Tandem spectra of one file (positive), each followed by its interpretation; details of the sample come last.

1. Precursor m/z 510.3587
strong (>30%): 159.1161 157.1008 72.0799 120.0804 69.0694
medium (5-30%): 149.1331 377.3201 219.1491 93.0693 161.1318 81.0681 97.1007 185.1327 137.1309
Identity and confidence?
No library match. Candidate ion formulas, none certain: C32H48NO4+, score 0.52; C25H53NO7P+, score 0.42. If right, neutral C32H47NO4, [M+H]+. Under C32H48NO4+: fragment formulas: 377.3201 C28H41+, 185.1327 C14H17+, 161.1318 C12H17+, 159.1161 C12H15+, 157.1008 C12H13+, 149.1331 C11H17+, 137.1309 C10H17+, 120.0804 C8H10N+, 97.1007 C7H13+, 93.0693 C7H9+, 72.0799 C4H10N+, 69.0694 C5H9+. It comes off at 445 s.

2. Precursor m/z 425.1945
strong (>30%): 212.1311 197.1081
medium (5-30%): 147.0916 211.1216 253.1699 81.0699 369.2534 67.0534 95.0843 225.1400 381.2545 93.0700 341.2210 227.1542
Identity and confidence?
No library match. Candidate ion formulas, none certain: C20H29N2O8+, score 0.16. Small ions: 93.0700 C7H9+, 81.0699 C6H9+. It comes off at 408 s.

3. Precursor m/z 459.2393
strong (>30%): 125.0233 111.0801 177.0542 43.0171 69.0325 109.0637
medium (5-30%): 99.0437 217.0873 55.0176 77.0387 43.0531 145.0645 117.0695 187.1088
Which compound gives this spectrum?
Ion formula probably C26H35O7+. Confidence 0.72. It comes off at 394 s.
Peaks:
43.0171: C2H3O+
43.0531: C3H7+
55.0176: C3H3O+
69.0325: C4H5O+
77.0387: C6H5+
99.0437: C5H7O2+
109.0637: C7H9O+
111.0801: C7H11O+
117.0695: C9H9+
125.0233: C6H5O3+
145.0645: C10H9O+
177.0542: C10H9O3+
Chance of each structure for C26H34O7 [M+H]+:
Fumagillin, COC1C(OC(=O)C=CC=CC=CC=CC(=O)O)CCC2(CO2)C1C1(C)OC1CC=C(C)C 0.26
something else 0.74

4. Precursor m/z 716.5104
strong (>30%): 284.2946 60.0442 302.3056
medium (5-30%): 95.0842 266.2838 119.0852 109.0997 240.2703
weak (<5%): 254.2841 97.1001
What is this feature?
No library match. Candidate ion formulas, none certain: C42H70NO8+, score 0.22. Small ions: 119.0852 C9H11+, 60.0442 C2H6NO+. It comes off at 412 s.

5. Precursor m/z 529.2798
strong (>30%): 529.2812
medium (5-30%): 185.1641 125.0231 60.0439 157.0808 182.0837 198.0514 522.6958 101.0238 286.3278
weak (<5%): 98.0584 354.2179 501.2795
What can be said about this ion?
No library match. No formula scored well. Small ions: 101.0238 C4H5O3+, 60.0439 C2H6NO+. It comes off at 442 s.

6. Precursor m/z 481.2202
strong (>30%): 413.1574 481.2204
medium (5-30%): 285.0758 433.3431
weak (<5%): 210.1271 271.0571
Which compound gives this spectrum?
Ion formula probably C26H34NaO7+. This ion alone may not settle the call. It comes off at 402 s.

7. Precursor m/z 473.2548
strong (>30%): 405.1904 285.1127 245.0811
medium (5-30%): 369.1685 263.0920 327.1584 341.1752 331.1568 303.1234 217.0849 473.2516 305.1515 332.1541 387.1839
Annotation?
[M+H]+ of C27H36O7; best candidate, uncertain: Avertoxin A, CCC1OC2OC(C=CC=CC=Cc3oc(=O)cc(OCC=C(C)C)c3C)C(O)C2(C)C1(C)O. Confidence 0.64. It comes off at 424 s.
Peaks:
217.0849: C13H13O3+
245.0811: C14H13O4+
263.0920: C14H15O5+
285.1127: C17H17O4+
303.1234: C17H19O5+
327.1584: C20H23O4+
341.1752: C21H25O4+
369.1685: C22H25O5+
405.1904: C22H29O7+
473.2516: C27H37O7+ precursor
Chance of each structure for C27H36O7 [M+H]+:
Avertoxin A, CCC1OC2OC(C=CC=CC=Cc3oc(=O)cc(OCC=C(C)C)c3C)C(O)C2(C)C1(C)O 0.64
something else 0.36

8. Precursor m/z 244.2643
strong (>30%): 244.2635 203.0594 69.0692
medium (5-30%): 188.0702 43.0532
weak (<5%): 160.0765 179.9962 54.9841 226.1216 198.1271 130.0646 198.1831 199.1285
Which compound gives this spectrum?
Ion formula probably C15H34NO+. This scan alone may not settle the call. It comes off at 370 s.

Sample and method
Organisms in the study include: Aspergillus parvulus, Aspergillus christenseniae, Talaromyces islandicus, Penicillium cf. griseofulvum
Acquired on: 6545 Q-TOF LC/MS
Study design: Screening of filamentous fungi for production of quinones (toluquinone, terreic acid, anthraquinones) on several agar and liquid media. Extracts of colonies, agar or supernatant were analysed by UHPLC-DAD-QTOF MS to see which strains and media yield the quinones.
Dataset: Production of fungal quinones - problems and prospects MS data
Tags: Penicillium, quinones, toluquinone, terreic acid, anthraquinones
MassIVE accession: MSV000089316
